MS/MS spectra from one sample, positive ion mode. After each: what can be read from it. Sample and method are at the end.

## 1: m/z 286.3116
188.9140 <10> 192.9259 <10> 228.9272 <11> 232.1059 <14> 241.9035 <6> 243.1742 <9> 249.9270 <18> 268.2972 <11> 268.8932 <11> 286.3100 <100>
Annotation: Ion formula probably C18H40NO+. A better scan would help confirm this. Retention time: 10.2 min.

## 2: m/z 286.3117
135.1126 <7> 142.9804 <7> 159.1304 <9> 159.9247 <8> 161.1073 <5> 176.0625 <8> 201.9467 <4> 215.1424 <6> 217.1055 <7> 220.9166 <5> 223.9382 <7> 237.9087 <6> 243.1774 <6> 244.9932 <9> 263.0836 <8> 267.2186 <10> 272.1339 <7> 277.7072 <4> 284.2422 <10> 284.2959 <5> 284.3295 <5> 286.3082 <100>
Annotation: Ion formula probably C18H40NO+. A better scan would help confirm this. Retention time: 10.4 min.

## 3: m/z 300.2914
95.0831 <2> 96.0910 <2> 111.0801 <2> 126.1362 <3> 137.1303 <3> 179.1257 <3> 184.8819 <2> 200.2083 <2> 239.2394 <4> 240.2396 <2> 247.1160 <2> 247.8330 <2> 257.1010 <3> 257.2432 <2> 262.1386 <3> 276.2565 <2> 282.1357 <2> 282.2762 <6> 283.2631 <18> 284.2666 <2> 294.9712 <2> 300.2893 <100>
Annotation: C18H38NO2+; most likely C18H37NO2 as [M+H]+. No structure assigned. Retention time: 10.7 min.

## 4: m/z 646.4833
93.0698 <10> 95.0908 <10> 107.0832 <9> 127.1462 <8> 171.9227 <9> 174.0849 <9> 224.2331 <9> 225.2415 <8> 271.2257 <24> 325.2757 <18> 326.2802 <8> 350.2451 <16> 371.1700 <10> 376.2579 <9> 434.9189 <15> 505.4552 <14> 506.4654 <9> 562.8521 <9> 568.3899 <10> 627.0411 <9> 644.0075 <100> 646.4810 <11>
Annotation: Losses from the precursor: C2H8NO4P to 505.4552. Small ions: 174.0849 C6H12N3O3+, 127.1462 C9H19+. No formula scored well. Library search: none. Retention time: 10.8 min.

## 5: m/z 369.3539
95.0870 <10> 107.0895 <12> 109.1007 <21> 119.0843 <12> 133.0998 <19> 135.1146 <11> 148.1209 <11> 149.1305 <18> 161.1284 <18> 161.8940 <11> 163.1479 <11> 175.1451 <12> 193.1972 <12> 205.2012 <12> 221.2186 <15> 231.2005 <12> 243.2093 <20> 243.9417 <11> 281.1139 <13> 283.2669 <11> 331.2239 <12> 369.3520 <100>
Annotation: Composition C27H45+; not identified further. A better scan would help confirm this. Retention time: 11.9 min.

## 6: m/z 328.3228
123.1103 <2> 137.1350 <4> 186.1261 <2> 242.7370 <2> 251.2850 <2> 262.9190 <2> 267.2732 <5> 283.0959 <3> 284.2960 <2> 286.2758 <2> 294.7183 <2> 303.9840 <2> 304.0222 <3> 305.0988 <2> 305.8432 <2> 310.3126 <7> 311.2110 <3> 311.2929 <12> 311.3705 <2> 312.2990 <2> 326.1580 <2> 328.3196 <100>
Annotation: [M+H]+ of C20H41NO2; a weak lead is NAE 18:0, CCCCCCCCCCCCCCCCCC(=O)NCCO or something close to it. Retention time: 11.9 min.

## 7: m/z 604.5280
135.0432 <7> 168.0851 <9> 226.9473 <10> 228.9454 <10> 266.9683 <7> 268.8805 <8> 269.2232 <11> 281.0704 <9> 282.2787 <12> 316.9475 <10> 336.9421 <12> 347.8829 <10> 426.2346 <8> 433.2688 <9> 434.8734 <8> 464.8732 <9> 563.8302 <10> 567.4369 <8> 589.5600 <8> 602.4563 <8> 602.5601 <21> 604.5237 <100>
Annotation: Ion formula probably C36H71NNaO4+. Another ion of the same compound would help confirm this. Retention time: 12.1 min.

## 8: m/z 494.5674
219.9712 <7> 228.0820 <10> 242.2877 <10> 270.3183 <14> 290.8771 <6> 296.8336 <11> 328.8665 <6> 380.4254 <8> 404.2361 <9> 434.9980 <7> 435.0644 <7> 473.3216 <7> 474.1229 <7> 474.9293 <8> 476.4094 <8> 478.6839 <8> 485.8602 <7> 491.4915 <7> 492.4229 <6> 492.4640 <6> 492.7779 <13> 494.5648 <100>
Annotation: Ion formula probably C34H72N+. A better scan would help confirm this. Retention time: 12.2 min.

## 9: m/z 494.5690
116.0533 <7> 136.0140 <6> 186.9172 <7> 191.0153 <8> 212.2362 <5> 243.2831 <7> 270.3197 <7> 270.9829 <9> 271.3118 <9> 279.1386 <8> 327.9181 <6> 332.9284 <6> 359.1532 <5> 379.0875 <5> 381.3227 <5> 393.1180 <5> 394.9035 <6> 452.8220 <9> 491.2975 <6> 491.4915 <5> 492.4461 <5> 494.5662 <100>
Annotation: Ion formula probably C34H72N+. A better scan would help confirm this. Retention time: 12.2 min.

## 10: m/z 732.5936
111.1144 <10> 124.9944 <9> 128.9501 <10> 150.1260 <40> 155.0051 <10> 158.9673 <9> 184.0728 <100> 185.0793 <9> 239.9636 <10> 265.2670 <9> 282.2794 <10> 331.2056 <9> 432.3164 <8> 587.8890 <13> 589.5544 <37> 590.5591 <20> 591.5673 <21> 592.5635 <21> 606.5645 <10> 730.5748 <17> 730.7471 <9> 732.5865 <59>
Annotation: Ion formula probably C41H83NO7P+. Confidence 0.57. Retention time: 12.5 min.
Peaks: 150.1260: C10H16N+; 158.9673: CH4O7P+; 184.0728: C5H15NO4P+; 185.0793: C9H13O4+; 282.2794: C18H36NO+; 589.5544: C39H73O3+; 590.5591: C35H77NO3P+; 591.5673: C39H75O3+; 732.5865: C41H83NO7P+ precursor

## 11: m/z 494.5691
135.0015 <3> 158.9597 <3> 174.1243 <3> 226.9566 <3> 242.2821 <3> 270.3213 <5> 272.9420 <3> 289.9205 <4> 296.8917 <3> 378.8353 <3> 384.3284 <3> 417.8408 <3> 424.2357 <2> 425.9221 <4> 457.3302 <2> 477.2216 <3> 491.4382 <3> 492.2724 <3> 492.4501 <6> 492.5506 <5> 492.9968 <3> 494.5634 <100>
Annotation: Ion formula probably C34H72N+. A better scan would help confirm this. Retention time: 12.6 min.

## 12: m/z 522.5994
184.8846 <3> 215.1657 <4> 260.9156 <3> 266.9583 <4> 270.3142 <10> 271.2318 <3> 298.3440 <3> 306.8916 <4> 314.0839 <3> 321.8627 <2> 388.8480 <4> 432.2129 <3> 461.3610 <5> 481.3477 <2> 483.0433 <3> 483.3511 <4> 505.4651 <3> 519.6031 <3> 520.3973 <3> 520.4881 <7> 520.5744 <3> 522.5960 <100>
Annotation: Ion formula probably C36H76N+. Retention time: 12.6 min.

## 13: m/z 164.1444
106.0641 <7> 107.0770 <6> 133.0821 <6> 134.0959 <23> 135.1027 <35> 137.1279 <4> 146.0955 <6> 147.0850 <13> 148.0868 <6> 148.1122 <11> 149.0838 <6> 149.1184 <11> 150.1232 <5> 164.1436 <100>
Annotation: C11H18N+; most likely C11H17N as [M+H]+. No structure assigned. Confidence 0.76. Retention time: 12.6 min.
Peaks: 106.0641: C7H8N+; 134.0959: C9H12N+; 148.1122: C10H14N+; 164.1436: C11H18N+ precursor

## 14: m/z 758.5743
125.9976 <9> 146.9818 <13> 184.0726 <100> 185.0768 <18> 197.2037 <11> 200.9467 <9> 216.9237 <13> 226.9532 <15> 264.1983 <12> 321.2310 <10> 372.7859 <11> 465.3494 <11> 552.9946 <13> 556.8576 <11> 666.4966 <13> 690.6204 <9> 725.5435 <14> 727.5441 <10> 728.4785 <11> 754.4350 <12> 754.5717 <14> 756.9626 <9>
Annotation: C42H81NO8P+; most likely C42H80NO8P as [M+H]+. No structure assigned. Retention time: 12.9 min.

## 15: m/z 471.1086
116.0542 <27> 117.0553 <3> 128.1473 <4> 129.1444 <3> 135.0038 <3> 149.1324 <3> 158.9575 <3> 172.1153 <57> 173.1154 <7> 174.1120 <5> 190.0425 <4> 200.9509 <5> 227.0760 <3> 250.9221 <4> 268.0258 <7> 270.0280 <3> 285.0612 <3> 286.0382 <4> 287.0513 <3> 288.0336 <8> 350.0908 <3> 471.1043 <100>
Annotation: Losses from the precursor: C8H13NO5 to 268.0258. Ranked ion formulas (unconfirmed): C19H23N2O10S+, score 0.26. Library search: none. Retention time: 12.9 min.

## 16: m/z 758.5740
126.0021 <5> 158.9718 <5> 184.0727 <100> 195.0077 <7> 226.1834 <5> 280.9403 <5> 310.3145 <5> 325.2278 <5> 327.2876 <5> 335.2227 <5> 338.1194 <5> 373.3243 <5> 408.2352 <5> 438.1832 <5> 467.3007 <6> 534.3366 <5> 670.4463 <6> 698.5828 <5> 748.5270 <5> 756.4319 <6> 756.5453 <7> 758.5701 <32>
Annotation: Probably PC 34:2, C42H80NO8P, as [M+H]+. Confidence 0.81. Retention time: 13.0 min.
Peaks: 184.0727: C5H15NO4P+; 327.2876: C20H39O3+; 335.2227: C20H31O4+; 758.5701: C42H81NO8P+ precursor

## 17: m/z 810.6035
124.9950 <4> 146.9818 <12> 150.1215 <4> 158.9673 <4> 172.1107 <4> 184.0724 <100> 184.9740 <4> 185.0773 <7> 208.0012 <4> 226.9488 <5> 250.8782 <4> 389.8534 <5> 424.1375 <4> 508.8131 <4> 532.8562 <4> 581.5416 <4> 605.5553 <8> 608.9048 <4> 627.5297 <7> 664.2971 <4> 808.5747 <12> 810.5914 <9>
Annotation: Probably PC 38:4, C46H84NO8P, as [M+H]+. Confidence 0.74. Retention time: 13.0 min.
Peaks: 184.0724: C5H15NO4P+; 810.5914: C46H85NO8P+ precursor

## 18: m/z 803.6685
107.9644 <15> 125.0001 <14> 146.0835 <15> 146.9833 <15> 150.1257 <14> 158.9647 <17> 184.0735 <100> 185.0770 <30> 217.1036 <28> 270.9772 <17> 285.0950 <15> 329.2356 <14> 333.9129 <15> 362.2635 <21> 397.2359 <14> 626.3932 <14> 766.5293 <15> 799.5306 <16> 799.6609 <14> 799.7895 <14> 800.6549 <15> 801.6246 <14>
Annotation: Ion formula probably C45H92N2O7P+. A better scan would help confirm this. Retention time: 13.0 min.

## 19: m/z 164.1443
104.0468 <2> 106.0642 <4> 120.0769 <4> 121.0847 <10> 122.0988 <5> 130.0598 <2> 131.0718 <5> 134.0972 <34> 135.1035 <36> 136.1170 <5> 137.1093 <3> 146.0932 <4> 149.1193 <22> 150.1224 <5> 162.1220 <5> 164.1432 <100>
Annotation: C11H18N+; most likely C11H17N as [M+H]+. No structure assigned. A better scan would help confirm this. Confidence 0.74. Retention time: 13.1 min.
Peaks: 106.0642: C7H8N+; 134.0972: C9H12N+; 164.1432: C11H18N+ precursor

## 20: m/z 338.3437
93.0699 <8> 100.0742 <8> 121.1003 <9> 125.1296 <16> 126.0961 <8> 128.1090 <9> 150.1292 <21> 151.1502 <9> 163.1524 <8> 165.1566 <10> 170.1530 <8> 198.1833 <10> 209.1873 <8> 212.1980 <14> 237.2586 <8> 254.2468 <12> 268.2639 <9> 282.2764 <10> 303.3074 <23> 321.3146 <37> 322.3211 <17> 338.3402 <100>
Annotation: A weak lead: FA 22:1 amide, C22H43NO, [M+H]+. Confidence 0.52. Retention time: 13.3 min.
Peaks: 93.0699: C7H9+; 100.0742: C5H10NO+; 121.1003: C9H13+; 150.1292: C10H16N+; 170.1530: C10H20NO+; 198.1833: C12H24NO+; 209.1873: C14H25O+; 212.1980: C13H26NO+; 237.2586: C17H33+; 254.2468: C16H32NO+; 268.2639: C17H34NO+; 282.2764: C18H36NO+; 303.3074: C22H39+; 321.3146: C22H41O+; 338.3402: C22H44NO+ precursor

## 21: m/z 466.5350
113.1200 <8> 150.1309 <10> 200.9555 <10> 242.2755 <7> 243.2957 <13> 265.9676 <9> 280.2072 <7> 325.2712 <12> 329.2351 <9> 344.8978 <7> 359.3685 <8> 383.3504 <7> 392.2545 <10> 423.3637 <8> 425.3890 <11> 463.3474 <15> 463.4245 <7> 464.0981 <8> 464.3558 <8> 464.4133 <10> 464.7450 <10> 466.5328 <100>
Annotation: Ion formula probably C32H68N+. A better scan would help confirm this. Retention time: 13.3 min.

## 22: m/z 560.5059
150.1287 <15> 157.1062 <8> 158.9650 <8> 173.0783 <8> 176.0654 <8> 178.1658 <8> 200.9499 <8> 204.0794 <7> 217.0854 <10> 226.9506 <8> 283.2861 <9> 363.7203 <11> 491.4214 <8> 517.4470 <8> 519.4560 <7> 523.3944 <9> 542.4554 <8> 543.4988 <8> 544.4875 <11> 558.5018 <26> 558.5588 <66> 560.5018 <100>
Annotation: Composition C34H67NNaO3+; not identified further. Another ion of the same compound would help confirm this. Retention time: 13.3 min.

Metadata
Species: Veillonella sp. 6127
Acquired on: maXis
Material: biofilm extract
Project: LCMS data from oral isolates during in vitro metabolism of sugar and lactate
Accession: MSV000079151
